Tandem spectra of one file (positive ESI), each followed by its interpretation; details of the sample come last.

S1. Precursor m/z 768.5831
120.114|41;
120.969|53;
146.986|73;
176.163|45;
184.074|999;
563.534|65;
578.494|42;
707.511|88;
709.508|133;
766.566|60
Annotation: Tentatively the lipid PC O-36:4 (C44H82NO7P, [M+H]+). This scan alone may not settle the call. Eluted at 8.7 min.
Fragment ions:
  578.494 = C32H69NO5P+
  120.969 = C2H2O4P+

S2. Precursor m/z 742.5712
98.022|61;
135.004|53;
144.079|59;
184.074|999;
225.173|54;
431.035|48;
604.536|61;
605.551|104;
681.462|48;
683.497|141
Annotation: Likely formula C42H80NO7P ([M+H]+, ion C42H81NO7P+). Eluted at 8.2 min.
Fragment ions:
  683.497 = C39H72O7P+
  605.551 = C39H73O4+

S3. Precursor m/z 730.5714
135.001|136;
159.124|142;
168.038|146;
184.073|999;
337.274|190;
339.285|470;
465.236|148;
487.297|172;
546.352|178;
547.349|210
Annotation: Ion formula probably C41H81NO7P+. Eluted at 7.4 min.

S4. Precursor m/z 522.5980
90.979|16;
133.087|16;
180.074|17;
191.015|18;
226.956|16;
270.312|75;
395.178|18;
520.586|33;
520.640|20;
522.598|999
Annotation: Ion formula probably C36H76N+. Eluted at 12.8 min.

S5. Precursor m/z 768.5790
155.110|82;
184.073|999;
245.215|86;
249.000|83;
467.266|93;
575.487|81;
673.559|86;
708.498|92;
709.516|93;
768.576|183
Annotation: No annotation. Eluted at 10.4 min.

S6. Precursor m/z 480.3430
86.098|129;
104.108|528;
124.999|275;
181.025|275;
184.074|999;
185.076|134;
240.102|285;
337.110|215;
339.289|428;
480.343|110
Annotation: Likely formula C24H50NO6P ([M+H]+, ion C24H51NO6P+). Likely class: Glycerophospholipids. Eluted at 7.0 min.
Fragment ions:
  480.343 = precursor
  339.289 = C21H39O3+
  181.025 = C5H10O5P+
  124.999 = C2H6O4P+
  104.108 = C5H14NO+

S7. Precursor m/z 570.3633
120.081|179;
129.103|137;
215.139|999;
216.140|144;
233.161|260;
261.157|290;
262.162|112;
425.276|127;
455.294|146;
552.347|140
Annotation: By mass alone: 129.103 C6H13N2O+, 120.081 C8H10N+. Often a marker: 120.081 (phenylalanine immonium); isomers are possible. Eluted at 4.3 min.

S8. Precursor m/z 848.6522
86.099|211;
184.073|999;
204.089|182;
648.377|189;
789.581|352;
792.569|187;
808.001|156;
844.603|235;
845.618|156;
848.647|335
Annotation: Tentatively the lipid PC O-42:6 (C50H90NO7P, [M+H]+). Much of the strong signal is not assigned to this ion. Eluted at 9.0 min.

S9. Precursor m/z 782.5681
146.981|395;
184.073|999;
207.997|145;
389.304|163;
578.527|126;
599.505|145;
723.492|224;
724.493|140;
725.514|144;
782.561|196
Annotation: Likely formula C44H80NO8P ([M+H]+, ion C44H81NO8P+). Likely class: Glycerophospholipids. Eluted at 9.6 min.
Fragment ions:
  782.561 = precursor
  724.493 = C40H71NO8P+
  723.492 = C41H72O8P+
  599.505 = C39H67O4+
  389.304 = C25H41O3+

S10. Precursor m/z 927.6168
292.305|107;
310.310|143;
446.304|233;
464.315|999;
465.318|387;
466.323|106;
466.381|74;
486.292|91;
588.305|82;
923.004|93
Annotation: Ion formula probably C46H93N2O12P2+. Another ion of the same compound would help confirm this. Eluted at 7.0 min.
Fragment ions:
  588.305 = C25H52NO10P2+
  310.310 = C20H40NO+

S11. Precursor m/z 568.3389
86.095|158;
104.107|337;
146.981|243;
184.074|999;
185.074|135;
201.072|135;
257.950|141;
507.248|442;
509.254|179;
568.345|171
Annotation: Ion formula probably C30H51NO7P+. Eluted at 6.6 min.

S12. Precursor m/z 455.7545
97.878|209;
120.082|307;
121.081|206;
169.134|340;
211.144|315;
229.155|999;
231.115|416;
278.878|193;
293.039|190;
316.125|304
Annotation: By mass alone: 169.134 C9H17N2O+, 120.082 C8H10N+. Often a marker: 120.082 (phenylalanine immonium); isomers are possible. Eluted at 4.8 min.

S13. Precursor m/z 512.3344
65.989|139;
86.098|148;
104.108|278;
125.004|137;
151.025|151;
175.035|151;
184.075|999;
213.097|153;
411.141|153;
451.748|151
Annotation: Ion formula probably C24H51NO8P+. Eluted at 6.3 min.

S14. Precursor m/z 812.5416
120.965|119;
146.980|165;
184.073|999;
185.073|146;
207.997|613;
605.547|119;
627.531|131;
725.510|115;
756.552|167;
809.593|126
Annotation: Probably PS 38:4, C44H78NO10P, as [M+H]+. Eluted at 10.1 min.
Fragment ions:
  756.552 = C42H79NO8P+
  725.510 = C41H74O8P+
  627.531 = C41H71O4+
  605.547 = C39H73O4+
  146.980 = C3HNO6+•

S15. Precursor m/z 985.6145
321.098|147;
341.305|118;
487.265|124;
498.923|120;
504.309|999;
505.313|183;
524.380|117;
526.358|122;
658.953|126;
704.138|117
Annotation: Ion formula probably C46H96N2NaO14P2+. This scan alone may not settle the call. Eluted at 7.4 min.

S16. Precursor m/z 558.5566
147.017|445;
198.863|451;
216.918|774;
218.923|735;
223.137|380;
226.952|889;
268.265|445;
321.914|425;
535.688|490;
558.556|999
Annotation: Ion formula probably C36H73NNaO+. Another ion of the same compound would help confirm this. Much of the strong signal is not assigned to this ion. Eluted at 11.6 min.

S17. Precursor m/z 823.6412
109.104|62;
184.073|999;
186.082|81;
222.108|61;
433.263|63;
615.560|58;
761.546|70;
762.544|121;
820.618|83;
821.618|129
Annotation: Ion formula probably C48H89NO7P+. The selected precursor is its M+1 isotope peak. Eluted at 8.9 min.

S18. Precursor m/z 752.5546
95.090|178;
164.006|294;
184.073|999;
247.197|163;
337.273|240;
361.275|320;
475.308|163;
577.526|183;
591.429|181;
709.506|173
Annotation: Ion formula probably C43H79NO7P+. This scan alone may not settle the call. Eluted at 8.5 min.

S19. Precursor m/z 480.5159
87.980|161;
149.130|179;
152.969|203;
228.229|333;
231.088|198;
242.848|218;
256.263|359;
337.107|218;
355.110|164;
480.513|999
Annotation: Ion formula probably C32H66NO+. This scan alone may not settle the call. Much of the strong signal is not assigned to this ion. Eluted at 10.9 min.

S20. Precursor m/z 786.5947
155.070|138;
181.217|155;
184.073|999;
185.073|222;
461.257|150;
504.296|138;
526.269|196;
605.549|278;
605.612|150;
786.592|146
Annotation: Ion formula probably C44H85NO8P+. This scan alone may not settle the call. Eluted at 7.3 min.
Fragment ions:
  786.592 = precursor
  605.549 = C39H73O4+
  461.257 = C22H40NO7P+•
  155.070 = C8H11O3+

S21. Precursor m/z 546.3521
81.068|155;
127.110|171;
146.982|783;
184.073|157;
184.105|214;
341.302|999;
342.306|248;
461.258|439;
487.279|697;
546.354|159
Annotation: Ion formula probably C26H54NNaO7P+. Eluted at 7.3 min.

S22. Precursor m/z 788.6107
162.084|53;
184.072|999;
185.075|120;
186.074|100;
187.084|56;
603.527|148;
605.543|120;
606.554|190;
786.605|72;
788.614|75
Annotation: Likely formula C44H86NO8P ([M+H]+, ion C44H87NO8P+). Eluted at 10.3 min.

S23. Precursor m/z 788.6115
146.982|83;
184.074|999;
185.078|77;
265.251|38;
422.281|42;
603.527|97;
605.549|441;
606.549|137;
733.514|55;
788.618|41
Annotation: Likely formula C44H86NO8P ([M+H]+, ion C44H87NO8P+). Likely class: Glycerophospholipids. Eluted at 9.6 min.
Fragment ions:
  788.618 = precursor
  605.549 = C39H73O4+
  422.281 = C24H41NO3P+

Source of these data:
Source: Homo sapiens
Mass spectrometer: maXis
Material: sputum
Method: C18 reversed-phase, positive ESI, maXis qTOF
Study: Cross Sectional CF Sputum Samples
Keywords: cystic fibrosis, sputum
